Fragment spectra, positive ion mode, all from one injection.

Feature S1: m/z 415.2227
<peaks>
59.9977(1)
110.0964(2) "C7H12N+"
115.9034(1)
152.0707(2) "C8H10NO2+"
153.0775(2) "C8H11NO2+•"
154.0868(2) "C8H12NO2+"
174.1277(2) "C12H16N+"
178.0860(2) "C10H12NO2+"
202.1226(5) "C13H16NO+"
203.1310(2) "C13H17NO+•"
210.1123(5) "C11H16NO3+"
216.1016(1) "C13H14NO2+"
220.1339(1) "C13H18NO2+"
240.1027(2)
262.1435(7) "C15H20NO3+"
271.8250(1)
320.1629(1)
337.1899(3) "C21H25N2O2+"
338.1746(16) "C21H24NO3+"
355.2015(12) "C21H27N2O3+"
382.2794(1)
397.2501(2)
398.2079(2)
415.2232(100) "C23H31N2O5+ (precursor)"
</peaks>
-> Ion formula probably C23H31N2O5+. Observed at 322 s.

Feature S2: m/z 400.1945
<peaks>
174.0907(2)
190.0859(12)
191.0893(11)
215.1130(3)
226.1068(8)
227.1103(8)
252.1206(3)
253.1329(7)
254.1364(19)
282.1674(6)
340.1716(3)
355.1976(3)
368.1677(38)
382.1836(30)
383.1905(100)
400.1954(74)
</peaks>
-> Losses from the precursor: H2O to 382.1836, CH4O to 368.1677, C6H10O4 to 254.1364. Formula candidates: C17H31NNaO8+, score 0.18. Observed at 310 s.

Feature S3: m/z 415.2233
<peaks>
110.0965(2) "C7H12N+"
152.0703(3) "C8H10NO2+"
152.1069(1)
153.0781(2) "C8H11NO2+•"
154.0859(2) "C8H12NO2+"
164.0705(1) "C9H10NO2+"
174.1275(3) "C12H16N+"
185.0956(1) "C13H13O+"
202.1222(7) "C13H16NO+"
203.1299(1)
204.1384(1) "C13H18NO+"
220.1328(1) "C13H18NO2+"
228.1015(1)
240.1014(1) "C15H14NO2+"
258.1116(1)
262.1432(8) "C15H20NO3+"
292.1330(1)
310.1790(1) "C20H24NO2+"
320.1634(2) "C21H22NO2+"
323.1514(1)
327.2050(1)
337.1904(4) "C21H25N2O2+"
338.1742(19) "C21H24NO3+"
355.2009(13) "C21H27N2O3+"
415.2218(100) "C23H31N2O5+ (precursor)"
</peaks>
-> Ion formula probably C23H31N2O5+. Observed at 320 s.

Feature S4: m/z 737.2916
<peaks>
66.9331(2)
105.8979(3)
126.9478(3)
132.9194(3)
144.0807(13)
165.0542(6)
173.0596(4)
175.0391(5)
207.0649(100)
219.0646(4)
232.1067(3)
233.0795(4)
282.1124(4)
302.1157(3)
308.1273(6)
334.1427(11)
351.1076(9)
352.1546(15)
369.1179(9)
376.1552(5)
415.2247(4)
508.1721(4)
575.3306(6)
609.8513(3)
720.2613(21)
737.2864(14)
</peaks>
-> Small ions: 144.0807 C10H10N+. Observed at 319 s.

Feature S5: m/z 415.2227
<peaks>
140.0880(1)
152.0704(3) "C8H10NO2+"
152.1070(1) "C9H14NO+"
153.0783(2) "C8H11NO2+•"
154.0862(1) "C8H12NO2+"
174.1269(2) "C12H16N+"
185.0959(1) "C13H13O+"
202.1225(6) "C13H16NO+"
203.1307(2) "C13H17NO+•"
228.1006(1)
240.1013(1) "C15H14NO2+"
262.1431(7) "C15H20NO3+"
266.1154(1)
292.1325(1)
320.1631(2)
337.1903(2) "C21H25N2O2+"
338.1744(15) "C21H24NO3+"
355.2006(12) "C21H27N2O3+"
415.2220(100) "C23H31N2O5+ (precursor)"
</peaks>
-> Ion formula probably C23H31N2O5+. Observed at 321 s.

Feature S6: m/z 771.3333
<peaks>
85.0290(2) "C4H5O2+"
97.0289(2) "C5H5O2+"
124.0755(1)
139.0388(22) "C7H7O3+"
141.0549(3) "C7H9O3+"
150.0918(1)
167.0707(1)
174.0909(2) "C11H12NO+"
181.0851(1)
183.0659(2) "C9H11O4+"
195.0651(6) "C10H11O4+"
227.0911(5) "C11H15O5+"
280.1328(2) "C18H18NO2+"
305.1648(3) "C20H21N2O+"
306.1488(2) "C20H20NO2+"
323.1750(13) "C20H23N2O2+"
349.1902(8) "C22H25N2O2+"
365.1846(3) "C22H25N2O3+"
383.1957(38) "C22H27N2O4+"
383.2439(2)
409.2112(31) "C24H29N2O4+"
409.2647(2)
411.1901(7) "C23H27N2O5+"
463.2200(1)
489.2010(2) "C28H29N2O6+"
505.2307(1)
521.2253(1)
531.2468(3) "C31H35N2O6+"
559.2424(1)
571.2639(5) "C30H39N2O9+"
577.2560(2)
591.2733(2) "C38H39O6+"
609.2784(15) "C33H41N2O9+"
746.9974(1)
753.3240(3) "C39H49N2O13+"
771.3312(100) "C39H51N2O14+ (precursor)"
</peaks>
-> Ion formula probably C39H51N2O14+. Observed at 311 s.

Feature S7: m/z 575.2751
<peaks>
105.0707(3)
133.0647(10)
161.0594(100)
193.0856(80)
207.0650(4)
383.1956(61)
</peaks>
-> Formula candidates: C33H39N2O7+, score 0.23. Observed at 316 s.

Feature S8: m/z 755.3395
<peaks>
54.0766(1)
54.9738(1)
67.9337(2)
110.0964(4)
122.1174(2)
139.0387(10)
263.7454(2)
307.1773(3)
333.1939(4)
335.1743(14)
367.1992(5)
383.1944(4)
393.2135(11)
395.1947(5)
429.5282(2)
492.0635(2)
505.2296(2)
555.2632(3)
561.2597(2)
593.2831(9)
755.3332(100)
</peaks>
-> Small ions: 139.0387 C7H7O3+, 110.0964 C7H12N+. Observed at 313 s.

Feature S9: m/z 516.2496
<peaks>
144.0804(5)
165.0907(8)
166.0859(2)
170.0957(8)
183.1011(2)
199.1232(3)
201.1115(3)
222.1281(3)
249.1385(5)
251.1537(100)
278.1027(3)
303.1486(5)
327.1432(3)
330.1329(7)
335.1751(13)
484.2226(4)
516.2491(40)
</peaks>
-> Small ions: 170.0957 C12H12N+, 165.0907 C10H13O2+, 144.0804 C10H10N+. Observed at 327 s.

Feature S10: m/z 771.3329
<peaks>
97.9976(5)
139.0386(20) "C7H7O3+"
186.8197(5)
195.0651(6) "C10H11O4+"
227.0908(11) "C11H15O5+"
229.0476(5)
323.1737(19)
338.2598(5)
349.1903(13) "C22H25N2O2+"
351.1706(7) "C21H23N2O3+"
353.1852(16) "C21H25N2O3+"
383.1953(60) "C22H27N2O4+"
409.2112(41) "C24H29N2O4+"
411.1903(10) "C23H27N2O5+"
477.6557(5)
606.7737(5)
609.2776(17) "C30H43NO12+•"
771.3290(100) "C39H51N2O14+ (precursor)"
</peaks>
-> Ion formula probably C39H51N2O14+. Observed at 312 s.

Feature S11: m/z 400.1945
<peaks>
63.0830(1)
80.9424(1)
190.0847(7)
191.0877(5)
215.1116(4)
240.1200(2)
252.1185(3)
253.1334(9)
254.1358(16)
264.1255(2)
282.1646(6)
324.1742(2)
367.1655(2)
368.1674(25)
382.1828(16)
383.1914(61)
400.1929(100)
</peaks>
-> Losses from the precursor: CH4O to 368.1674, C6H10O4 to 254.1358. Observed at 325 s.

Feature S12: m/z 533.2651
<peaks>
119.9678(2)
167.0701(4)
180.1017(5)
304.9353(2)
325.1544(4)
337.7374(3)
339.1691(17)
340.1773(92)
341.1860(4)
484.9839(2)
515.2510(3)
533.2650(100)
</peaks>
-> Formula candidates: C31H37N2O6+, score 0.11. Observed at 315 s.

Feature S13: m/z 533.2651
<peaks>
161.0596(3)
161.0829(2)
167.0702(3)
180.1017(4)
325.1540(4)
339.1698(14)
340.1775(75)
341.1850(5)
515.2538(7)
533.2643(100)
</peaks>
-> Formula candidates: C31H37N2O6+, score 0.25. Observed at 313 s.

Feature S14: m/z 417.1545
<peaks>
84.0359(2)
167.0700(100) "C9H11O3+"
173.0592(12) "C11H9O2+"
181.0492(66) "C9H9O4+"
191.0699(24) "C11H11O3+"
195.0654(3)
205.0855(6) "C12H13O3+"
233.0805(16) "C13H13O4+"
235.0960(7) "C13H15O4+"
290.8901(3)
303.1389(3)
330.1241(3)
337.7045(3)
340.1759(4)
352.6688(2)
353.1848(6)
381.1336(3)
385.2121(4)
387.1433(21) "C21H23O7+"
387.1913(4)
399.1411(4)
399.1897(27)
417.1503(22) "C22H25O8+ (precursor)"
</peaks>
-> [M+H-H2O]+ of C22H26O9; best candidate, uncertain: Ciwujiatone, COc1cc(C(=O)C2COC(c3cc(OC)c(O)c(OC)c3)C2CO)cc(OC)c1O. Likely class: Furanoid lignans. Observed at 314 s.
Structure candidates for C22H26O9 [M+H-H2O]+, most likely first: 0.58 Ciwujiatone, COc1cc(C(=O)C2COC(c3cc(OC)c(O)c(OC)c3)C2CO)cc(OC)c1O | 0.03 COc1cc(C2OCC3C2COC3(O)c2cc(OC)c(O)c(OC)c2)cc(OC)c1O (in silico) | 0.39 something else

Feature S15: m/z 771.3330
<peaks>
85.0288(2) "C4H5O2+"
99.1071(1)
137.0429(2)
139.0386(16) "C7H7O3+"
141.0542(2) "C7H9O3+"
174.0919(2) "C11H12NO+"
177.0537(2) "C10H9O3+"
183.0652(4) "C9H11O4+"
190.8470(1)
195.0650(6) "C10H11O4+"
225.2846(1)
227.0906(4) "C11H15O5+"
233.1815(2)
280.1331(3) "C18H18NO2+"
305.1656(3)
306.1487(3) "C20H20NO2+"
323.1747(8) "C20H23N2O2+"
346.3359(2)
349.1902(5) "C22H25N2O2+"
351.1685(2)
365.1845(3) "C22H25N2O3+"
382.1886(2)
383.1956(31) "C22H27N2O4+"
391.2012(2) "C24H27N2O3+"
409.2108(30) "C24H29N2O4+"
410.0139(1)
411.1910(14) "C23H27N2O5+"
448.1195(2)
489.2011(3) "C28H29N2O6+"
505.2249(2)
531.2424(2) "C25H39O12+"
571.2656(3) "C30H39N2O9+"
609.2795(25) "C33H41N2O9+"
687.3424(2)
699.5494(2)
771.3311(100) "C39H51N2O14+ (precursor)"
</peaks>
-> Ion formula probably C39H51N2O14+. Observed at 316 s.

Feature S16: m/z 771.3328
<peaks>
85.0290(2) "C4H5O2+"
97.0285(1)
100.9125(1)
122.8740(1)
124.0752(1)
139.0387(13) "C7H7O3+"
141.0547(2) "C7H9O3+"
145.0499(1) "C6H9O4+"
167.1420(1)
174.0907(1) "C11H12NO+"
180.9236(1)
183.0649(2) "C9H11O4+"
195.0657(5) "C10H11O4+"
227.0908(4) "C11H15O5+"
263.1949(1)
280.1323(1) "C18H18NO2+"
305.1631(2)
306.1472(2)
323.1760(8)
349.1923(5)
365.1868(2)
381.1826(1)
383.1956(29) "C22H27N2O4+"
391.1999(1)
403.1974(1)
409.2114(18) "C24H29N2O4+"
411.1907(13) "C23H27N2O5+"
489.1999(3) "C25H31NO9+•"
534.0651(1)
549.2576(1)
571.2660(4) "C30H39N2O9+"
577.2480(2) "C26H41O14+"
591.0101(1)
609.2797(18) "C33H41N2O9+"
753.3495(1)
771.3313(100) "C39H51N2O14+ (precursor)"
</peaks>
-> Ion formula probably C39H51N2O14+. Observed at 317 s.

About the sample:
Species: Hedera canariensis
Acquired on: Orbitrap Fusion
Study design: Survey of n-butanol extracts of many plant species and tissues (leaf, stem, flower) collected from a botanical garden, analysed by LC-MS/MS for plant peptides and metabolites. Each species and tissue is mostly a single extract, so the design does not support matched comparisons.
Setting: botanical garden, adult live plants
Material: stem
Project: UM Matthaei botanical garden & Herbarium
Tags: Plant peptides
MassIVE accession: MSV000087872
